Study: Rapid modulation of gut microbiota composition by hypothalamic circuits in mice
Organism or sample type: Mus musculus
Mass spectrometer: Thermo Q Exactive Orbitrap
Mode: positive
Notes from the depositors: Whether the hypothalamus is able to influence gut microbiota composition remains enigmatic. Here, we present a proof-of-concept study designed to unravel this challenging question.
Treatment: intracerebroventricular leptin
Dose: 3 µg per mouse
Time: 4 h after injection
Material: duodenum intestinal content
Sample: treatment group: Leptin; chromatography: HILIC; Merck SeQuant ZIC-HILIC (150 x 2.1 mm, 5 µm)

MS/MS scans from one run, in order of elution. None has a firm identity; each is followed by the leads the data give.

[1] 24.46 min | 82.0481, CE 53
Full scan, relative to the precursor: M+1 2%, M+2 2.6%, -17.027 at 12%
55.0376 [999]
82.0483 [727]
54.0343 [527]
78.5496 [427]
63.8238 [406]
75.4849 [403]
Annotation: Composition C4H5N2+; not identified further. The selected precursor is its M+1 isotope peak.

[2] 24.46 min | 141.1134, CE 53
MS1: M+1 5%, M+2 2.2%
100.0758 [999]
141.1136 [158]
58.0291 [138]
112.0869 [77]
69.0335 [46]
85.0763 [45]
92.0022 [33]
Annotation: Tentative composition C6H13N4+. This scan alone may not settle the call.

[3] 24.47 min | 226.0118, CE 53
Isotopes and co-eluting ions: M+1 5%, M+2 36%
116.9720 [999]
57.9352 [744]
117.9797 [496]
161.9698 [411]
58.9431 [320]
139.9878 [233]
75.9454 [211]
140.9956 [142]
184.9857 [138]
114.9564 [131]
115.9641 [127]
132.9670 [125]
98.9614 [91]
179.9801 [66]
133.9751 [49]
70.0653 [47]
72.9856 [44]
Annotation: Reads as inorganic or metal-containing ion. Estimated probability 0.80.

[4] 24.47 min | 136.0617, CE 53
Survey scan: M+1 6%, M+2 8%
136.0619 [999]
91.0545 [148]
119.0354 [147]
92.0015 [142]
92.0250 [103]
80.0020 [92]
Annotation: Composition C5H6N5+; not identified further.

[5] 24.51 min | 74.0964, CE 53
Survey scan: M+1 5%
74.0965 [999] <precursor>
57.0703 [170] <C4H9+>
56.0499 [88]
57.0338 [31]
57.0452 [13]
50.9050 [8]
Annotation: Composition C4H12N+; not identified further. Estimated probability 1.00.

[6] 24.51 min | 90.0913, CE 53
72.0809 [999] <C4H10N+>
90.0914 [545] <precursor>
70.0653 [102]
Annotation: Likely Dimethylethanolamine, CN(C)CCO (C4H11NO, [M+H]+). Estimated probability 0.77. The spectrum may be mixed.
Structure candidates for C4H11NO [M+H]+, most likely first: Dimethylethanolamine, CN(C)CCO (0.77) | none of these (0.23)

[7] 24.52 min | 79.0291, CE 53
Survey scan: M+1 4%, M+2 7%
52.0186 [999] <C3H2N+>
79.0290 [129] <precursor>
65.0847 [54]
70.6869 [54]
57.3894 [48]
53.0023 [44]
Annotation: C4H3N2+; most likely C4H2N2 as [M+H]+. No structure assigned. Estimated probability 0.80.
Structure candidates for C4H2N2 [M+H]+, most likely first: fumaronitrile, N#CC=CC#N (0.13) | 2,6-diazabicyclo[2.2.0]hexa-1(6),2,4-triene, c1nc2ncc1-2 (0.04) | none of these (0.83)

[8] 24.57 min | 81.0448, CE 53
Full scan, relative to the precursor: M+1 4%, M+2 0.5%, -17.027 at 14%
54.0342 [999] <C3H4N+>
81.0448 [461] <precursor>
53.9979 [304]
Annotation: C4H5N2+; most likely C4H4N2 as [M+H]+. No structure assigned. Estimated probability 0.86.
Structure candidates for C4H4N2 [M+H]+, most likely first: Pyridazine, c1ccnnc1 (0.11) | Pyrimidine, c1cncnc1 (0.11) | Pyrazine, c1cnccn1 (0.05) | none of these (0.73)

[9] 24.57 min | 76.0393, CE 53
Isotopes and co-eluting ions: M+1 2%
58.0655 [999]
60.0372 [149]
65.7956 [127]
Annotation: Composition C2H6NO2+; not identified further. This scan alone may not settle the call. Much of the strong signal is not assigned to this ion.

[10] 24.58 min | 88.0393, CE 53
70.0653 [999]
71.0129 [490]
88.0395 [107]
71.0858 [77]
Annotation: Composition C3H6NO2+; not identified further. The spectrum may be mixed.

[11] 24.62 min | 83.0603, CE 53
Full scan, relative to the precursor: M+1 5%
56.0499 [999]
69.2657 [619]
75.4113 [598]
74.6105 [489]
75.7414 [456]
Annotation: Composition C4H7N2+; not identified further. This scan alone may not settle the call. Much of the strong signal is not assigned to this ion.

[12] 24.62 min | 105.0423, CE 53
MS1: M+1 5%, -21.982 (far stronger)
64.0161 [999] <C2H3NNa+>
99.4534 [87]
84.3889 [73]
74.8269 [69]
68.1141 [68]
70.5558 [68]
58.0939 [64]
65.7557 [58]
Annotation: Tentative composition C4H6N2Na+. This scan alone may not settle the call. Estimated probability 0.82.

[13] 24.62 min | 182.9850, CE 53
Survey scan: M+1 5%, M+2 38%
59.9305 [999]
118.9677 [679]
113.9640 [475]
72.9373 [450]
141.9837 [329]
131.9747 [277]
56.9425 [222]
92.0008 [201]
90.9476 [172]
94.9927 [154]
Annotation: Reads as inorganic or metal-containing ion. Estimated probability 0.80.

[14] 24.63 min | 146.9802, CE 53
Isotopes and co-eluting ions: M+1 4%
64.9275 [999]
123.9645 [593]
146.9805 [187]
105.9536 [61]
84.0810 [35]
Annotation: Reads as inorganic or metal-containing ion. Estimated probability 0.80.

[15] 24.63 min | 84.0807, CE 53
84.0808 [999] <precursor>
56.0497 [330] <C3H6N+>
61.3912 [197]
Annotation: C5H10N+; most likely C5H9N as [M+H]+. No structure assigned. This scan alone may not settle the call. Estimated probability 0.76. The spectrum may be mixed.
Structure candidates for C5H9N [M+H]+, most likely first: Pentanenitrile, CCCCC#N (0.13) | none of these (0.87)
